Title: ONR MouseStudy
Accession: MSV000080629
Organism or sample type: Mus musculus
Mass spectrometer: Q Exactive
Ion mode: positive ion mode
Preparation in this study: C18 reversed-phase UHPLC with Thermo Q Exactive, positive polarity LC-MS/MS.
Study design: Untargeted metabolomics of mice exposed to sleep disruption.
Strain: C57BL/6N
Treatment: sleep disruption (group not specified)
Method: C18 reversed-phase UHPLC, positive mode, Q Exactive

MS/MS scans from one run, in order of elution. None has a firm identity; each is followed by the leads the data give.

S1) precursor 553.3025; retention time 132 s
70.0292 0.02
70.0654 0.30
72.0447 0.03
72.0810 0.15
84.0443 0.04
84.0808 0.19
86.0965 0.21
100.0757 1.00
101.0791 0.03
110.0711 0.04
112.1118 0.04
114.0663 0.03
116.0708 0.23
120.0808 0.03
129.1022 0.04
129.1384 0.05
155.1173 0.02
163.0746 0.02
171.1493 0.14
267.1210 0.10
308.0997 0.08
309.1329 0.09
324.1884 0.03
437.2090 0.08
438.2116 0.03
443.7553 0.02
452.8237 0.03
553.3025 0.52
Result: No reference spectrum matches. Formula: undetermined. Fragments with one fitting formula: 116.0708 C5H10NO2+, 86.0965 C5H12N+, 84.0808 C5H10N+, 72.0810 C4H10N+, 70.0654 C4H8N+. Commonly read as 86.0965 (leucine or isoleucine immonium), 84.0808 (lysine or pipecolate immonium), 70.0654 (proline immonium), though other structures fit.

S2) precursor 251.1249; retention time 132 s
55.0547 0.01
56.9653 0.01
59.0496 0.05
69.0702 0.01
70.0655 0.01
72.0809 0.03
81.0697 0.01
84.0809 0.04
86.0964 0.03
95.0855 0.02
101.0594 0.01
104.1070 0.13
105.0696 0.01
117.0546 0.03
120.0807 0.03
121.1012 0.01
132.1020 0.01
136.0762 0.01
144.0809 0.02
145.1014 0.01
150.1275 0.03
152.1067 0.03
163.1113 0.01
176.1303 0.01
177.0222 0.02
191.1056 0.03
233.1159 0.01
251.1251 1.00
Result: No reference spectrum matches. Formula: undetermined. Fragments with one fitting formula: 144.0809 C10H10N+, 120.0807 C8H10N+, 117.0546 C5H9O3+, 104.1070 C5H14NO+, 95.0855 C7H11+, 86.0964 C5H12N+, 84.0809 C5H10N+, 81.0697 C6H9+, 72.0809 C4H10N+, 70.0655 C4H8N+, 69.0702 C5H9+, 59.0496 C3H7O+, 55.0547 C4H7+. Commonly read as 120.0807 (phenylalanine immonium), 104.1070 (choline), 86.0964 (leucine or isoleucine immonium), though other structures fit.

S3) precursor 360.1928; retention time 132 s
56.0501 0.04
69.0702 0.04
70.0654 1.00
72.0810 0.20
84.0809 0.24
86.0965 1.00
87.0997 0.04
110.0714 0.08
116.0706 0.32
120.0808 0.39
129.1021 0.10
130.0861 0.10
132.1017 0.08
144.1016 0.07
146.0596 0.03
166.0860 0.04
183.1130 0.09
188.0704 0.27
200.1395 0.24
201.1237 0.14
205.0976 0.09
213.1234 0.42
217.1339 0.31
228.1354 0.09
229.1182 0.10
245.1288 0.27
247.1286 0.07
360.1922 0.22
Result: Tentatively Phe-Pro-Pro, NC(Cc1ccccc1)C(=O)N1CCCC1C(=O)N1CCCC1C(=O)O or a related isomer (C19H25N3O4, [M+H]+). Class: Polypeptides.
Structure candidates for C19H25N3O4 [M+H]+, most likely first: Phe-Pro-Pro, NC(Cc1ccccc1)C(=O)N1CCCC1C(=O)N1CCCC1C(=O)O (0.69) | none of these (0.31)
Peak formulas, by exact mass: 360.1922: C19H26N3O4+ precursor | 245.1288: C14H17N2O2+ | 229.1182: C10H17N2O4+ | 217.1339: C13H17N2O+ | 213.1234: C10H17N2O3+ | 205.0976: C11H13N2O2+ | 201.1237: C9H17N2O3+ | 200.1395: C9H18N3O2+ | 188.0704: C11H10NO2+ | 183.1130: C9H15N2O2+ | 144.1016: C7H14NO2+ | 132.1017: C6H14NO2+ | 130.0861: C6H12NO2+ | 129.1021: C6H13N2O+ | 120.0808: C8H10N+ | 116.0706: C5H10NO2+ | 110.0714: C5H8N3+ | 86.0965: C5H12N+ | 84.0809: C5H10N+ | 72.0810: C4H10N+ | 70.0654: C4H8N+ | 69.0702: C5H9+ | 56.0501: C3H6N+

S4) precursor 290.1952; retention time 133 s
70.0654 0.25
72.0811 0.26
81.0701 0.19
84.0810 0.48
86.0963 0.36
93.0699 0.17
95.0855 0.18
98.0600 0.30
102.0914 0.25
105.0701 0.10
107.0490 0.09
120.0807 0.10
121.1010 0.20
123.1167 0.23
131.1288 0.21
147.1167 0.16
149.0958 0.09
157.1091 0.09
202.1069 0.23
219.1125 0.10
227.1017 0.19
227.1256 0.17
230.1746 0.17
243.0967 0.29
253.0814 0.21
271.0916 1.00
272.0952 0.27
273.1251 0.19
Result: Ion formula probably C14H28NO5+. This ion alone may not settle the call.
Peak formulas, by exact mass: 230.1746: C12H24NO3+ (C2H4O2 lost) | 202.1069: C9H16NO4+ (C5H12O lost) | 149.0958: C10H13O+ | 147.1167: C11H15+ | 123.1167: C9H15+ | 120.0807: C8H10N+ | 107.0490: C7H7O+ | 105.0701: C8H9+ | 102.0914: C5H12NO+ | 98.0600: C5H8NO+ | 95.0855: C7H11+ | 93.0699: C7H9+ | 86.0963: C5H12N+ | 84.0810: C5H10N+ | 81.0701: C6H9+ | 72.0811: C4H10N+ | 70.0654: C4H8N+

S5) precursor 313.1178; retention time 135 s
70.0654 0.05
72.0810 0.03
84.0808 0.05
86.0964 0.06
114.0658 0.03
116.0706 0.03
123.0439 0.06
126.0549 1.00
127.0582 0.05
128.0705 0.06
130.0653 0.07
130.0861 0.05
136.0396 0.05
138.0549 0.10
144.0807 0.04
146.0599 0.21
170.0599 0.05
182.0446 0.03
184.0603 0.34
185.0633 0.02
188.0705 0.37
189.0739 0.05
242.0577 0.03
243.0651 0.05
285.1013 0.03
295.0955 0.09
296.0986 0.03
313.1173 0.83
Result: [M+H]+ of C17H16N2O4; best candidate, uncertain: Calipyridone C, Cc1cc(O)cc(=O)n1C(Cc1c[nH]c2ccccc12)C(=O)O.
Structure candidates for C17H16N2O4 [M+H]+, most likely first: Calipyridone C, Cc1cc(O)cc(=O)n1C(Cc1c[nH]c2ccccc12)C(=O)O (0.51) | 2-(2,6-dihydroxyanilino)-3-(1H-indol-3-yl)propanoic acid, O=C(O)C(Cc1c[nH]c2ccccc12)Nc1c(O)cccc1O (0.03) | none of these (0.46)
Peak formulas, by exact mass: 313.1173: C17H17N2O4+ precursor | 243.0651: C14H11O4+ (C3H6N2 lost) | 188.0705: C11H10NO2+ | 184.0603: C8H10NO4+ | 170.0599: C11H8NO+ | 146.0599: C9H8NO+ | 138.0549: C7H8NO2+ | 136.0396: C7H6NO2+ | 130.0653: C9H8N+ | 128.0705: C6H10NO2+ | 126.0549: C6H8NO2+ | 123.0439: C7H7O2+ | 84.0808: C5H10N+ | 70.0654: C4H8N+

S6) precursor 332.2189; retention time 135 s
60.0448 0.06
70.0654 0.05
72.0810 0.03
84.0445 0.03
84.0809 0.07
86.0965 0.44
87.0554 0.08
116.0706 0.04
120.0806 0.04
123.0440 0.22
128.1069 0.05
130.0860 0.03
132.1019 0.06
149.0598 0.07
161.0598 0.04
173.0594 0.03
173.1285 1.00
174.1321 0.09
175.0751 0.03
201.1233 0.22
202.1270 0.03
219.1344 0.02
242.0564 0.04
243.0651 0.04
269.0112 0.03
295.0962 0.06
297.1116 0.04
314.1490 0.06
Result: Tentatively Ser-Ile-Leu, CCC(C)C(NC(=O)C(N)CO)C(=O)NC(CC(C)C)C(=O)O or a related isomer (C15H29N3O5, [M+H]+). Class: Carboxylic acids and derivatives.
Structure candidates for C15H29N3O5 [M+H]+, most likely first: Ser-Ile-Ile, CCC(C)C(NC(=O)C(NC(=O)C(N)CO)C(C)CC)C(=O)O (0.16) | Ser-Ile-Leu, CCC(C)C(NC(=O)C(N)CO)C(=O)NC(CC(C)C)C(=O)O (0.10) | Ser-Leu-Leu, CC(C)CC(NC(=O)C(CC(C)C)NC(=O)C(N)CO)C(=O)O (0.04) | Ser-Leu-Ile, CCC(C)C(NC(=O)C(CC(C)C)NC(=O)C(N)CO)C(=O)O (0.04) | none of these (0.66)
Peak formulas, by exact mass: 201.1233: C9H17N2O3+ | 173.1285: C8H17N2O2+ | 149.0598: C9H9O2+ | 132.1019: C6H14NO2+ | 128.1069: C7H14NO+ | 123.0440: C7H7O2+ | 87.0554: C3H7N2O+ | 86.0965: C5H12N+ | 84.0809: C5H10N+ | 70.0654: C4H8N+ | 60.0448: C2H6NO+

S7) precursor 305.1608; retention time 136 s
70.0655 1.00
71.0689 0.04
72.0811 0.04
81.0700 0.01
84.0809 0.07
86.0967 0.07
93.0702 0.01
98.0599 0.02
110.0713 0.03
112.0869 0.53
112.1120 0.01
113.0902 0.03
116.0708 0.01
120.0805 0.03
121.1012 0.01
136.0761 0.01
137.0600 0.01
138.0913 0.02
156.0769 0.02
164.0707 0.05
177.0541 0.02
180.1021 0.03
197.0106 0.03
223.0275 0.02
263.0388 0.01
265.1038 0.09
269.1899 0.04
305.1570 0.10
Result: Ion formula probably C15H21N4O3+.
Structure candidates for C15H20N4O3 [M+H]+, most likely first: COc1cc(C=CC(=O)NC2CCCN2C(=N)N)ccc1O (in silico) (0.13) | none of these (0.87)
Peak formulas, by exact mass: 164.0707: C9H10NO2+ | 112.0869: C5H10N3+ | 86.0967: C5H12N+ | 84.0809: C5H10N+ | 70.0655: C4H8N+

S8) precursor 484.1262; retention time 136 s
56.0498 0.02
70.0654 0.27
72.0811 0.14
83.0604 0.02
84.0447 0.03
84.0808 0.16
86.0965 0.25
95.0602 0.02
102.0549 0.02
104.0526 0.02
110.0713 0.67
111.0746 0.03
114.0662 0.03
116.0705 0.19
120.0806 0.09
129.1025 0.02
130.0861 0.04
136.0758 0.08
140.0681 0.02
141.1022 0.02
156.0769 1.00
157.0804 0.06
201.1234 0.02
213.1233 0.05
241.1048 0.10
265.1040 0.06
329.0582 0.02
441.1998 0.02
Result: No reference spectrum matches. Formula: undetermined. Fragments with one fitting formula: 120.0806 C8H10N+, 116.0705 C5H10NO2+, 86.0965 C5H12N+, 84.0808 C5H10N+, 72.0811 C4H10N+, 70.0654 C4H8N+. Commonly read as 86.0965 (leucine or isoleucine immonium), 84.0808 (lysine or pipecolate immonium), 70.0654 (proline immonium), though other structures fit.

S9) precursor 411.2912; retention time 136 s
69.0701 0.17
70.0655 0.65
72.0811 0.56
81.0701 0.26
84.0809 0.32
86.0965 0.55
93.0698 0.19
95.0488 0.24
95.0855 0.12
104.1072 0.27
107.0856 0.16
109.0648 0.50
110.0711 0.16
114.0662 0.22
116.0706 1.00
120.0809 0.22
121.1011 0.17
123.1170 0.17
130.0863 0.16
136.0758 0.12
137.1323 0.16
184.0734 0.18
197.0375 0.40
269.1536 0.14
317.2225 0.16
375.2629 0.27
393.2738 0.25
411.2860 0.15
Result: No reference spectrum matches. Formula: undetermined. Fragments with one fitting formula: 137.1323 C10H17+, 123.1170 C9H15+, 120.0809 C8H10N+, 116.0706 C5H10NO2+, 107.0856 C8H11+, 104.1072 C5H14NO+, 95.0855 C7H11+, 93.0698 C7H9+, 86.0965 C5H12N+, 84.0809 C5H10N+, 81.0701 C6H9+, 72.0811 C4H10N+, 70.0655 C4H8N+, 69.0701 C5H9+. Commonly read as 120.0809 (phenylalanine immonium), 104.1072 (choline), 84.0809 (lysine or pipecolate immonium), though other structures fit.

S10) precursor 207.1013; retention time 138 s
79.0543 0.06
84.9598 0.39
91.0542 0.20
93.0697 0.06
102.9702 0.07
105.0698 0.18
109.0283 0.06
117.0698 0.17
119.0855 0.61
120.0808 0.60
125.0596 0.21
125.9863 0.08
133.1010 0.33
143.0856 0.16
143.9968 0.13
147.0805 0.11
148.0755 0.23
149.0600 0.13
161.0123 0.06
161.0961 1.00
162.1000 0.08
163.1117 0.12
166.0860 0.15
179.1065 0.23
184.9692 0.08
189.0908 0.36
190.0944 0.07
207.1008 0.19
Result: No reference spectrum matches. Formula: undetermined. Losses from the precursor: H2O to 189.0908, CO to 179.1065, CH2O2 to 161.0961, CH2O2 + H2O to 143.0856. Fragments with one fitting formula: 143.0856 C11H11+, 119.0855 C9H11+, 117.0698 C9H9+, 105.0698 C8H9+, 93.0697 C7H9+, 91.0542 C7H7+, 79.0543 C6H7+. Commonly read as 91.0542 (benzyl or tropylium), though other structures fit.

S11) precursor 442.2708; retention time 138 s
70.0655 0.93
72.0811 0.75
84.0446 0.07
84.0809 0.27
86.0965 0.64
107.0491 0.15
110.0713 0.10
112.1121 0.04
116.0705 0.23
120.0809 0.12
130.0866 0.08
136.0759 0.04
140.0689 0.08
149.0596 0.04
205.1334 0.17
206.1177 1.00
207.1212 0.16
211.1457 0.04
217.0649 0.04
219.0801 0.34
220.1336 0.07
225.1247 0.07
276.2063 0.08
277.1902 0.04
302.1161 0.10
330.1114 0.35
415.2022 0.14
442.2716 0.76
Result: Likely formula C25H35N3O4 ([M+H]+, ion C25H36N3O4+). Class: Phenols.
Structure candidates for C25H35N3O4 [M+H]+, most likely first: NCCCCN(CCCNC(=O)CCc1ccc(O)cc1)C(=O)CCc1ccc(O)cc1 (in silico) (0.09) | O=C(CCc1ccc(O)cc1)NCCCCNCCCNC(=O)CCc1ccc(O)cc1 (in silico) (0.05) | none of these (0.86)
Peak formulas, by exact mass: 442.2716: C25H36N3O4+ precursor | 276.2063: C16H26N3O+ | 225.1247: C11H17N2O3+ | 220.1336: C13H18NO2+ | 219.0801: C16H11O+ | 217.0649: C16H9O+ | 206.1177: C12H16NO2+ | 205.1334: C12H17N2O+ | 149.0596: C9H9O2+ | 130.0866: C6H12NO2+ | 120.0809: C8H10N+ | 116.0705: C5H10NO2+ | 110.0713: C5H8N3+ | 107.0491: C7H7O+ | 86.0965: C5H12N+ | 84.0809: C5H10N+ | 84.0446: C4H6NO+ | 72.0811: C4H10N+ | 70.0655: C4H8N+

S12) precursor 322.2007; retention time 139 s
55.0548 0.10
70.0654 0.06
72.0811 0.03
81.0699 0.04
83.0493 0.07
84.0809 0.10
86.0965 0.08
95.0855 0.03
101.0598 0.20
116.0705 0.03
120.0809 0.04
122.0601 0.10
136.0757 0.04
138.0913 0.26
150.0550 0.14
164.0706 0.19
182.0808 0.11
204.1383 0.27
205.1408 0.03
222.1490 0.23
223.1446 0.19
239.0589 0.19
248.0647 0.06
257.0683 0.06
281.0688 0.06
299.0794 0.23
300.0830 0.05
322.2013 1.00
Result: Ion formula probably C18H28NO4+.
Peak formulas, by exact mass: 322.2013: C18H28NO4+ precursor | 222.1490: C13H20NO2+ | 204.1383: C13H18NO+ | 182.0808: C9H12NO3+ | 164.0706: C9H10NO2+ | 150.0550: C8H8NO2+ | 138.0913: C8H12NO+ | 136.0757: C8H10NO+ | 122.0601: C7H8NO+ | 120.0809: C8H10N+ | 116.0705: C5H10NO2+ | 101.0598: C5H9O2+ | 95.0855: C7H11+ | 86.0965: C5H12N+ | 84.0809: C5H10N+ | 83.0493: C5H7O+ | 81.0699: C6H9+ | 72.0811: C4H10N+ | 70.0654: C4H8N+ | 55.0548: C4H7+

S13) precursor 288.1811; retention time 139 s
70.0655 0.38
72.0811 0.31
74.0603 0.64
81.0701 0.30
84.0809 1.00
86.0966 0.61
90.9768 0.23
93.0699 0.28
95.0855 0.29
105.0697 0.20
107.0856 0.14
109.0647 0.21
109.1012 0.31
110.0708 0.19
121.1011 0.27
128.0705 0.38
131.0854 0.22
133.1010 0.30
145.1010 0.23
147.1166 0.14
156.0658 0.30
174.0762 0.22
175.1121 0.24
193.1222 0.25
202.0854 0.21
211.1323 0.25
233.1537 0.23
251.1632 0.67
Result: Ion formula probably C14H26NO5+.
Peak formulas, by exact mass: 211.1323: C12H19O3+ (C2H7NO2 lost) | 193.1222: C12H17O2+ (C2H9NO3 lost) | 175.1121: C12H15O+ | 174.0762: C7H12NO4+ | 156.0658: C7H10NO3+ | 147.1166: C11H15+ | 145.1010: C11H13+ | 131.0854: C10H11+ | 109.1012: C8H13+ | 109.0647: C7H9O+ | 107.0856: C8H11+ | 105.0697: C8H9+ | 95.0855: C7H11+ | 93.0699: C7H9+ | 81.0701: C6H9+

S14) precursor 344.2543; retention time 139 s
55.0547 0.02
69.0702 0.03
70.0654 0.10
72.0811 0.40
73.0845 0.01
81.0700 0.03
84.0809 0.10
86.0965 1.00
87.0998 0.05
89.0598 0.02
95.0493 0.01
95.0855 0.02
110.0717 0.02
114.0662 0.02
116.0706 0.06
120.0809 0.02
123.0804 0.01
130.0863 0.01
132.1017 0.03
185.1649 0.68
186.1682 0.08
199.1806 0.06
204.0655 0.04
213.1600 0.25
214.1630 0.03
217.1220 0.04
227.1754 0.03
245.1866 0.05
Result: Tentatively Val-Leu-Ile, CCC(C)C(NC(=O)C(CC(C)C)NC(=O)C(N)C(C)C)C(=O)O or a related isomer (C17H33N3O4, [M+H]+). Class: Polypeptides.
Structure candidates for C17H33N3O4 [M+H]+, most likely first: Val-Ile-Ile, CCC(C)C(NC(=O)C(NC(=O)C(N)C(C)C)C(C)CC)C(=O)O (0.06) | Val-Ile-Leu, CCC(C)C(NC(=O)C(N)C(C)C)C(=O)NC(CC(C)C)C(=O)O (0.04) | Val-Leu-Ile, CCC(C)C(NC(=O)C(CC(C)C)NC(=O)C(N)C(C)C)C(=O)O (0.03) | none of these (0.87)
Peak formulas, by exact mass: 245.1866: C12H25N2O3+ (C5H9NO lost) | 213.1600: C11H21N2O2+ | 199.1806: C11H23N2O+ | 185.1649: C10H21N2O+ | 116.0706: C5H10NO2+ | 86.0965: C5H12N+ | 84.0809: C5H10N+ | 72.0811: C4H10N+ | 70.0654: C4H8N+

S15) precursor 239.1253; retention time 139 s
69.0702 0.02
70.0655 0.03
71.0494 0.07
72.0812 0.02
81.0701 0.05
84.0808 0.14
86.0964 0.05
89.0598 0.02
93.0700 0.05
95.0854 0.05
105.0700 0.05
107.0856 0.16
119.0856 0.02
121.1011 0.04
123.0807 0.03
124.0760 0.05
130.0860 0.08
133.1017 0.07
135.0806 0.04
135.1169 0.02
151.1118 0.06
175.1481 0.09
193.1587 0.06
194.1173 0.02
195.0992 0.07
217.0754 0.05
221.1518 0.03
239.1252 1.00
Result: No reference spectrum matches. Formula: undetermined. Fragments with one fitting formula: 95.0854 C7H11+, 89.0598 C4H9O2+, 86.0964 C5H12N+, 84.0808 C5H10N+, 81.0701 C6H9+, 72.0812 C4H10N+, 71.0494 C4H7O+, 70.0655 C4H8N+, 69.0702 C5H9+. Commonly read as 89.0598 (polyethylene glycol unit), 86.0964 (leucine or isoleucine immonium), 84.0808 (lysine or pipecolate immonium), though other structures fit.

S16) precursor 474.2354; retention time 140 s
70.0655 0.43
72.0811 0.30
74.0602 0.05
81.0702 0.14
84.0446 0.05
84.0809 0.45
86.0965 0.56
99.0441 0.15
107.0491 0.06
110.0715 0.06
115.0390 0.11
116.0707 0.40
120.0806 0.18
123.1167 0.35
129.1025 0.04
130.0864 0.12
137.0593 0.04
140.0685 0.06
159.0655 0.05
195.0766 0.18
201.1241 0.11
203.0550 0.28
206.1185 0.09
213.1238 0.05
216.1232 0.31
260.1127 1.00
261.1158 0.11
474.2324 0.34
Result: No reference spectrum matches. Formula: undetermined. Fragments with one fitting formula: 123.1167 C9H15+, 120.0806 C8H10N+, 116.0707 C5H10NO2+, 115.0390 C5H7O3+, 86.0965 C5H12N+, 84.0809 C5H10N+, 84.0446 C4H6NO+, 81.0702 C6H9+, 72.0811 C4H10N+, 70.0655 C4H8N+. Commonly read as 120.0806 (phenylalanine immonium), 86.0965 (leucine or isoleucine immonium), 84.0809 (lysine or pipecolate immonium), though other structures fit.

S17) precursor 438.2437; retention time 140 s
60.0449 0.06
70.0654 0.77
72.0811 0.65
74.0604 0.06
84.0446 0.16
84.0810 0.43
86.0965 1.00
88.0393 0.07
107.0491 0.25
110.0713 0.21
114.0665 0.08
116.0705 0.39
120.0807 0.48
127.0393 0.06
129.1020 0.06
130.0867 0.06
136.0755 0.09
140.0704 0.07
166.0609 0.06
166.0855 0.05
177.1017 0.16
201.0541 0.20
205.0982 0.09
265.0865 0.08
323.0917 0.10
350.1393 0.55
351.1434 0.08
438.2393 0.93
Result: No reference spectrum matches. Formula candidates: C18H36N3O9+ (score 0.84, explains 84%); C22H36N3O4S+ (score 0.09, explains 90%). If C18H36N3O9+: fragment formulas: 205.0982 C11H13N2O2+, 201.0541 C12H9O3+, 177.1017 C10H13N2O+, 166.0855 C9H12NO2+, 166.0609 C7H8N3O2+, 140.0704 C7H10NO2+, 136.0755 C8H10NO+, 130.0867 C6H12NO2+, 129.1020 C6H13N2O+, 127.0393 C6H7O3+, 120.0807 C8H10N+, 116.0705 C5H10NO2+, 114.0665 C4H8N3O+, 110.0713 C5H8N3+, 107.0491 C7H7O+, 88.0393 C3H6NO2+, 86.0965 C5H12N+, 84.0810 C5H10N+, 84.0446 C4H6NO+, 74.0604 C3H8NO+, 72.0811 C4H10N+, 70.0654 C4H8N+, 60.0449 C2H6NO+.

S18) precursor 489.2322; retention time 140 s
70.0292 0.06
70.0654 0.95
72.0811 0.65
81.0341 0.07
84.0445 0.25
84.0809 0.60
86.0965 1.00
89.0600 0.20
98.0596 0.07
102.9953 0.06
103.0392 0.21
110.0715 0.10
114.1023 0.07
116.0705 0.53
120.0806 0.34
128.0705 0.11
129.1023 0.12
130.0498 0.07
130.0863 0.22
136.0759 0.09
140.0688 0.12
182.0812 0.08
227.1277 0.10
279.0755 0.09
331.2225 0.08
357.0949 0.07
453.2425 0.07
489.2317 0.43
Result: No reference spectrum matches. Formula: undetermined. Fragments with one fitting formula: 136.0759 C8H10NO+, 130.0498 C5H8NO3+, 120.0806 C8H10N+, 116.0705 C5H10NO2+, 114.1023 C5H12N3+, 103.0392 C4H7O3+, 89.0600 C4H9O2+, 86.0965 C5H12N+, 84.0809 C5H10N+, 84.0445 C4H6NO+, 81.0341 C5H5O+, 72.0811 C4H10N+, 70.0654 C4H8N+, 70.0292 C3H4NO+. Commonly read as 120.0806 (phenylalanine immonium), 89.0600 (polyethylene glycol unit), 86.0965 (leucine or isoleucine immonium), though other structures fit.

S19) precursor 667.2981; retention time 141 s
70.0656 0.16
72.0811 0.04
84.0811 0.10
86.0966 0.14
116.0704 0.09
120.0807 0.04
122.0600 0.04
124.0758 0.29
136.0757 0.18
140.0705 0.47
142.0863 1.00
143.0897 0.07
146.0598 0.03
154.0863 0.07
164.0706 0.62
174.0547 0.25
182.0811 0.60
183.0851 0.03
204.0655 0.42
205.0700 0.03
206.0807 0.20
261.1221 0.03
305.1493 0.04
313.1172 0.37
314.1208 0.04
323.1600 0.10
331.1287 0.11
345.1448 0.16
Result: Ion formula probably C34H43N4O10+.
Peak formulas, by exact mass: 345.1448: C18H21N2O5+ | 331.1287: C17H19N2O5+ | 323.1600: C16H23N2O5+ | 313.1172: C17H17N2O4+ | 206.0807: C11H12NO3+ | 204.0655: C11H10NO3+ | 182.0811: C9H12NO3+ | 174.0547: C10H8NO2+ | 164.0706: C9H10NO2+ | 154.0863: C8H12NO2+ | 142.0863: C7H12NO2+ | 140.0705: C7H10NO2+ | 136.0757: C8H10NO+ | 124.0758: C7H10NO+ | 116.0704: C5H10NO2+ | 86.0966: C5H12N+ | 84.0811: C5H10N+ | 70.0656: C4H8N+
